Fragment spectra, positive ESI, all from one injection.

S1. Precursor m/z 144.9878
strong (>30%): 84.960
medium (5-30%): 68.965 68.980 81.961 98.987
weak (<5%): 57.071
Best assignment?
Likely inorganic or metal-containing ion. Estimated probability 0.80. RT 1145 s.

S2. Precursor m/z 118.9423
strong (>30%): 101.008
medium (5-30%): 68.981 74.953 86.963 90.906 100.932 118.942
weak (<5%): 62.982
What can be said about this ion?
Likely inorganic or metal-containing ion. Estimated probability 0.80. RT 1162 s.

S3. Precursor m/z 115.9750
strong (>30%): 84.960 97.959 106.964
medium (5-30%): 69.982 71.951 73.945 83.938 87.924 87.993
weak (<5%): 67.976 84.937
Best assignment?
Likely inorganic or metal-containing ion. Estimated probability 0.80. RT 1166 s.

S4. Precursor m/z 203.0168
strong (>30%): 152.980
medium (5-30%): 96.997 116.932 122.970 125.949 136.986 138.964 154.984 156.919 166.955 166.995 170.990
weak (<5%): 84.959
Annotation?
Likely inorganic or metal-containing ion. Estimated probability 0.80. RT 1181 s.

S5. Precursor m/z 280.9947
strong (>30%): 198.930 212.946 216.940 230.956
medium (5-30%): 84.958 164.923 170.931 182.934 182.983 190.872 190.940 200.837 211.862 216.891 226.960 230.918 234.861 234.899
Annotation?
Likely inorganic or metal-containing ion. Estimated probability 0.80. RT 1221 s.

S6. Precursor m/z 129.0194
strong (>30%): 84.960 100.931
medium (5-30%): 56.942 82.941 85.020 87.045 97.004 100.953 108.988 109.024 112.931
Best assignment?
Likely inorganic or metal-containing ion. Estimated probability 0.80. RT 1231 s.

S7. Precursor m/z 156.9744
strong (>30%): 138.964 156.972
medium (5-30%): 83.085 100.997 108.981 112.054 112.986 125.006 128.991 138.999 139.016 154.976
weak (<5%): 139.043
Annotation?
Likely inorganic or metal-containing ion. Estimated probability 0.80. RT 1251 s.

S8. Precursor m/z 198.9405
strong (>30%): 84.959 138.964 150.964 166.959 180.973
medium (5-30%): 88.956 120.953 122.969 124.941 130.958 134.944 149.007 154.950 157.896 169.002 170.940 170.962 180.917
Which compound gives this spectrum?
Likely inorganic or metal-containing ion. Estimated probability 0.80. RT 1252 s.

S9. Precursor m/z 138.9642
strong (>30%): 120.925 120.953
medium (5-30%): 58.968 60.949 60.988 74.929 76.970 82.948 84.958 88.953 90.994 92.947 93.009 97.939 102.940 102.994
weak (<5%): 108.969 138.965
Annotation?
Likely inorganic or metal-containing ion. A better scan would help confirm this. Estimated probability 0.78. RT 1267 s.

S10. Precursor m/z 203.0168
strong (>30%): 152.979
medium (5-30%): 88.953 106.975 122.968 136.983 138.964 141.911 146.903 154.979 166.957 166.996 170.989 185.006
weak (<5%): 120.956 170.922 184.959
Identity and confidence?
Likely inorganic or metal-containing ion. Estimated probability 0.80. RT 1294 s.

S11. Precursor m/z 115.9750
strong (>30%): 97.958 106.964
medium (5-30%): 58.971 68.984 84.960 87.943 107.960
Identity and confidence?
Likely inorganic or metal-containing ion. Estimated probability 0.80. RT 1304 s.

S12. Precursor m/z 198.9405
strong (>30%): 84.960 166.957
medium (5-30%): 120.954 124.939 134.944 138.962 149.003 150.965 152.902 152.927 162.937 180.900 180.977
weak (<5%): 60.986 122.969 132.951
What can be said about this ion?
Likely inorganic or metal-containing ion. Estimated probability 0.80. RT 1316 s.

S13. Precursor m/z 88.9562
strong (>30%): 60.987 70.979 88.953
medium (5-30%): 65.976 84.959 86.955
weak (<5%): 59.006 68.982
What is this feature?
Likely inorganic or metal-containing ion. Estimated probability 0.80. RT 1369 s.

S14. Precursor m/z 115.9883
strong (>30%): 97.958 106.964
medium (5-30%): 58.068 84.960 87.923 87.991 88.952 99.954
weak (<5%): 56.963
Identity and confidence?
Likely inorganic or metal-containing ion. Estimated probability 0.80. RT 1408 s.

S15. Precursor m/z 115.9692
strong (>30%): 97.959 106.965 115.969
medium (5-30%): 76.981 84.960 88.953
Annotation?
Likely inorganic or metal-containing ion. Estimated probability 0.80. RT 1423 s.

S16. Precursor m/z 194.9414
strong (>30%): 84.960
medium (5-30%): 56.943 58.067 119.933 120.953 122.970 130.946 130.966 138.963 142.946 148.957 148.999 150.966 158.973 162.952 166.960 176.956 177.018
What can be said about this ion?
Likely inorganic or metal-containing ion. A better scan would help confirm this. Estimated probability 0.76. RT 1433 s.

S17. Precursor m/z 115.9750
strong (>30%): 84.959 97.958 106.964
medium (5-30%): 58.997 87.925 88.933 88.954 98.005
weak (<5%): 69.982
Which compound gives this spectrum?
Likely inorganic or metal-containing ion. Estimated probability 0.80. RT 1438 s.

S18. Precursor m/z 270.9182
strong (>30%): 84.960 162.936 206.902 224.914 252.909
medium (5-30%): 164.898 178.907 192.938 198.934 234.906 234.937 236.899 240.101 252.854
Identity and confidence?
Neutral losses: H2O to 252.909, CH2O2 to 224.914, CH2O2 + H2O to 206.902. No confident formula. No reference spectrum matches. RT 1466 s.

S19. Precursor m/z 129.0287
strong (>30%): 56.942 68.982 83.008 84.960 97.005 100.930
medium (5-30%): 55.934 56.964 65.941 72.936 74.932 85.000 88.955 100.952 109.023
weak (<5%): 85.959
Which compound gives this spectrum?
Likely inorganic or metal-containing ion. A better scan would help confirm this. Estimated probability 0.76. RT 1489 s.

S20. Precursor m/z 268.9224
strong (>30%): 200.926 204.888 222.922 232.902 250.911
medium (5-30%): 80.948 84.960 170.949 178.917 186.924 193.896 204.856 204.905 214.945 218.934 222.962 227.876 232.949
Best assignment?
Neutral losses: H2O to 250.911, 2 H2O to 232.902, CH2O2 + H2O to 204.905. No confident formula. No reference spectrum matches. RT 1490 s.

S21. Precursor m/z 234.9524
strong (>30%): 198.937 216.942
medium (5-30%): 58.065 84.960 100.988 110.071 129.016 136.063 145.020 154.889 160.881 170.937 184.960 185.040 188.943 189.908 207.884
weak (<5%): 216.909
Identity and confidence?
Neutral losses: H2O to 216.942, CH2O2 + H2O to 170.937. No confident formula. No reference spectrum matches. RT 1492 s.

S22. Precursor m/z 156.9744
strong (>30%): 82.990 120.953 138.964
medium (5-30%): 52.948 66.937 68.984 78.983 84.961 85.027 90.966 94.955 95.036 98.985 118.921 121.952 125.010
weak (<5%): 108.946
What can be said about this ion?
Likely inorganic or metal-containing ion. Estimated probability 0.80. RT 1493 s.

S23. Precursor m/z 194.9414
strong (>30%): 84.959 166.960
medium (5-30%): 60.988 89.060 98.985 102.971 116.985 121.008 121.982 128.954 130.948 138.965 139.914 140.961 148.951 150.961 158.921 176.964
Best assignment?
Likely inorganic or metal-containing ion. A better scan would help confirm this. Estimated probability 0.72. RT 1495 s.

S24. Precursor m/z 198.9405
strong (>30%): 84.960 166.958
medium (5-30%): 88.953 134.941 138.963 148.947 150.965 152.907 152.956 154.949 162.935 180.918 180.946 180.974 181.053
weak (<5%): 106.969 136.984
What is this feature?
Likely inorganic or metal-containing ion. Estimated probability 0.80. RT 1498 s.

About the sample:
Organism: Mus musculus
Mass spectrometer: 6545 Q-TOF LC/MS
Study design: Bronchoalveolar lavage fluid from mice with or without induced acute respiratory distress syndrome (ARDS) was profiled by untargeted LC-MS/MS. ARDS mice received sham, LPS, or engineered extracellular vesicles (IL4 or IL10) treatments, compared with healthy controls.
Extract: chloroform-methanol-water (1:3:1)
Treatment: ARDS, LPS
Material: bronchoalveolar lavage fluid
Health: ARDS
Latitude and longitude as deposited: 40.00 N, 83.02 W
Study: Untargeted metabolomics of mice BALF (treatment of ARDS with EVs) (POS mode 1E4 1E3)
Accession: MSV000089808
